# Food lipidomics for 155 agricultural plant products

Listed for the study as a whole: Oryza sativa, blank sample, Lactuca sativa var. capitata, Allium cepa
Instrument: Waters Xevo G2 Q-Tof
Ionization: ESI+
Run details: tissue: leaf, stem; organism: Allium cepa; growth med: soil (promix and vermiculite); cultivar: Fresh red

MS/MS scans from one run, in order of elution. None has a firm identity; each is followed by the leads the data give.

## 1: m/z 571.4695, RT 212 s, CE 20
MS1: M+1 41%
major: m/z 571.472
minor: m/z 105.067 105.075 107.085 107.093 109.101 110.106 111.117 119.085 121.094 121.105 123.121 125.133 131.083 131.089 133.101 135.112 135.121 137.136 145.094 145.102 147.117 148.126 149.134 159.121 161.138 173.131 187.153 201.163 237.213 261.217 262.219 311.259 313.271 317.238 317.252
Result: Best ion formula, uncertain: C37H63O4+.

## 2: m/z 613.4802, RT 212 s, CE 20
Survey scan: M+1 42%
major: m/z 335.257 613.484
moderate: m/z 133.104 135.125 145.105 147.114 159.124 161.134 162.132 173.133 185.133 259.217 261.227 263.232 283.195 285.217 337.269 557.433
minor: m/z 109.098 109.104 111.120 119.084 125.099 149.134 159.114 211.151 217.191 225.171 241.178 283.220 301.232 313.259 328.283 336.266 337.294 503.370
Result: Best ion formula, uncertain: C39H65O5+. A better scan would help confirm this. Some main peaks are unassigned, so the spectrum may be mixed.

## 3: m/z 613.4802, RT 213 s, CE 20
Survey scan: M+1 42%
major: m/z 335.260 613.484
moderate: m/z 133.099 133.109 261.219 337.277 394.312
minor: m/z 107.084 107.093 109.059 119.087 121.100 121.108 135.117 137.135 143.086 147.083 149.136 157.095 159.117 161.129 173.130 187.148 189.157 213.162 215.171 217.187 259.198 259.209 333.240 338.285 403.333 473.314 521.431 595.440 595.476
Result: C39H65O5+; most likely C39H64O5 as [M+H]+. No structure assigned.
Peaks:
107.084 C8H11+
119.087 C9H11+
121.100 C9H13+
135.117 C10H15+
143.086 C11H11+
159.117 C12H15+
187.148 C14H19+
213.162 C16H21+
261.219 C18H29O+
333.240 C21H33O3+
335.260 C21H35O3+
337.277 C21H37O3+
521.431 C36H57O2+ loss of C3H8O3
595.476 C39H63O4+ loss of H2O
613.484 C39H65O5+ (precursor)

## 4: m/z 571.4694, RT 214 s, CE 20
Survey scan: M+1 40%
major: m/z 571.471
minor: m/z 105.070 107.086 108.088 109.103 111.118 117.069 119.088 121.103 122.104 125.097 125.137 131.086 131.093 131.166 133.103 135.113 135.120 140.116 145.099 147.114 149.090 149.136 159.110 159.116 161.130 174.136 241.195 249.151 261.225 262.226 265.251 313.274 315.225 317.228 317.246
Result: Best ion formula, uncertain: C37H63O4+. A better scan would help confirm this.
Peaks:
105.070 C8H9+
107.086 C8H11+
109.103 C8H13+
111.118 C8H15+
117.069 C9H9+
121.103 C9H13+
125.097 C8H13O+
131.086 C10H11+
133.103 C10H13+
159.116 C12H15+
241.195 C18H25+
249.151 C15H21O3+
265.251 C18H33O+
313.274 C19H37O3+
317.246 C21H33O2+
571.471 C37H63O4+ (precursor)

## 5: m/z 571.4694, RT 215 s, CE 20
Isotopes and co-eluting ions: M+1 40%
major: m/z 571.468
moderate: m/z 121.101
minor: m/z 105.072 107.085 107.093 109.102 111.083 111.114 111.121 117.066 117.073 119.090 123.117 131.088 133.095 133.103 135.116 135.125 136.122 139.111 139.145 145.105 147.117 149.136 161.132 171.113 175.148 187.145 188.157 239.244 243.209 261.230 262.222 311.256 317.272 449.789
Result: Best ion formula, uncertain: C37H63O4+. A better scan would help confirm this.
Peaks:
105.072 C8H9+
107.085 C8H11+
109.102 C8H13+
121.101 C9H13+
123.117 C9H15+
133.103 C10H13+
135.116 C10H15+
139.111 C9H15O+
147.117 C11H15+
161.132 C12H17+
175.148 C13H19+
243.209 C18H27+
311.256 C19H35O3+
317.272 C18H37O4+
571.468 C37H63O4+ (precursor)

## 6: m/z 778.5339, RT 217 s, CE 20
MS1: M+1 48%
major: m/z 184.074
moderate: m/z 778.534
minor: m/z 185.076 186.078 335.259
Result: C44H77NO8P+; most likely C44H76NO8P as [M+H]+. No structure assigned.

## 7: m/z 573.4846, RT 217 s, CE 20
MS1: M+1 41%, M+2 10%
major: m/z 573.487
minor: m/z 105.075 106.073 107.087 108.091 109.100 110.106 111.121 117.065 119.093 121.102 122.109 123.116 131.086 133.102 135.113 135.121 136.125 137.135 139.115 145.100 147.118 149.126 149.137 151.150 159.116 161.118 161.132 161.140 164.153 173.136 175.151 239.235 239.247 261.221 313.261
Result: Best ion formula, uncertain: C37H65O4+. A better scan would help confirm this.
Peaks:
107.087 C8H11+
109.100 C8H13+
121.102 C9H13+
123.116 C9H15+
131.086 C10H11+
133.102 C10H13+
145.100 C11H13+
147.118 C11H15+
151.150 C11H19+
159.116 C12H15+
161.118 C8H17O3+
161.132 C12H17+
239.235 C16H31O+
261.221 C18H29O+
573.487 C37H65O4+ (precursor)

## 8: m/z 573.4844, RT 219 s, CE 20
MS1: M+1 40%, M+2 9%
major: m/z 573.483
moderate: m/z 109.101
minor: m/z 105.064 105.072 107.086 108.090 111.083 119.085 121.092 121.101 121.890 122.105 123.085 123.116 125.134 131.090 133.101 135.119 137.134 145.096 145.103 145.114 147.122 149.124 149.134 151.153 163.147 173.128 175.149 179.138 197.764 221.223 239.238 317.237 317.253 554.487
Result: Best ion formula, uncertain: C37H65O4+. A better scan would help confirm this.
Peaks:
107.086 C8H11+
109.101 C8H13+
119.085 C9H11+
121.101 C9H13+
123.116 C9H15+
133.101 C10H13+
137.134 C10H17+
149.134 C11H17+
163.147 C12H19+
175.149 C13H19+
239.238 C16H31O+
573.483 C37H65O4+ (precursor)

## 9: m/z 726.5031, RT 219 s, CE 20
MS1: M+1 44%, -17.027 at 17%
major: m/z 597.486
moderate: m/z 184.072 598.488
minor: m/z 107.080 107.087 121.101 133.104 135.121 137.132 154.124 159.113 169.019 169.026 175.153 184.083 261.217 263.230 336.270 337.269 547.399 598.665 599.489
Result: Composition C40H73NO8P+; not identified further.

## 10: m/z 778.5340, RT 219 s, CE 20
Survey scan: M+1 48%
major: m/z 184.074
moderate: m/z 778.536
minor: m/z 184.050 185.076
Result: C44H77NO8P+; most likely C44H76NO8P as [M+H]+. No structure assigned.

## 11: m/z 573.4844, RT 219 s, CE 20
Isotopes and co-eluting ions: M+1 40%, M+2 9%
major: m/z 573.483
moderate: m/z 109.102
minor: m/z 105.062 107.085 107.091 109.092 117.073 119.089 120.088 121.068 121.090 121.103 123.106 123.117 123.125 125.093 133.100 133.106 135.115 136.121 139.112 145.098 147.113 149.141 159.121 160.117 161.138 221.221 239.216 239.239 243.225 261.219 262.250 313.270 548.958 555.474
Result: Best ion formula, uncertain: C37H65O4+. A better scan would help confirm this.

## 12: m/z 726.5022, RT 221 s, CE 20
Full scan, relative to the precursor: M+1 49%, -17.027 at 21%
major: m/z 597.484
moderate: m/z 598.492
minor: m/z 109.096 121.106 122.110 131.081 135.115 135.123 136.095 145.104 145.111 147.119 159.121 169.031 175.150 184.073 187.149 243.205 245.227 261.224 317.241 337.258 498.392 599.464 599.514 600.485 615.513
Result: Composition C40H73NO8P+; not identified further.

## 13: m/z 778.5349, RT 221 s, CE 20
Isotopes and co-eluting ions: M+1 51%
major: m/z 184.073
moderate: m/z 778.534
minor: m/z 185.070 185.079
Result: C44H77NO8P+; most likely C44H76NO8P as [M+H]+. No structure assigned.
Peaks:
184.073 C5H15NO4P+
778.534 C44H77NO8P+ (precursor)

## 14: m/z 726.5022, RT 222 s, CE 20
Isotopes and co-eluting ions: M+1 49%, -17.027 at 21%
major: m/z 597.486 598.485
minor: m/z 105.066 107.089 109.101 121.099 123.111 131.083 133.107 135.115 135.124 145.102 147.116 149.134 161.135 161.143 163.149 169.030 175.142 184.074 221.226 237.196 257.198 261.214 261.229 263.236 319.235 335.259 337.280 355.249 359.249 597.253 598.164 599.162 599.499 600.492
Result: Composition C40H73NO8P+; not identified further.

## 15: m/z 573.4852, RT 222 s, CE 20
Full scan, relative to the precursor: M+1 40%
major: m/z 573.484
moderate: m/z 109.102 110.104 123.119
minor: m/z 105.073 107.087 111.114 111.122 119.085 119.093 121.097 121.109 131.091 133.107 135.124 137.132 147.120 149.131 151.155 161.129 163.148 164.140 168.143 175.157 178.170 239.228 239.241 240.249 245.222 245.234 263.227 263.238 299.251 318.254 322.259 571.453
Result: Best ion formula, uncertain: C37H65O4+. A better scan would help confirm this.

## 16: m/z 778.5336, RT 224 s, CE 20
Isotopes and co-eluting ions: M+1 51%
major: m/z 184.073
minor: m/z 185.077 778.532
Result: C44H77NO8P+; most likely C44H76NO8P as [M+H]+. No structure assigned.
Peaks:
184.073 C5H15NO4P+
778.532 C44H77NO8P+ (precursor)
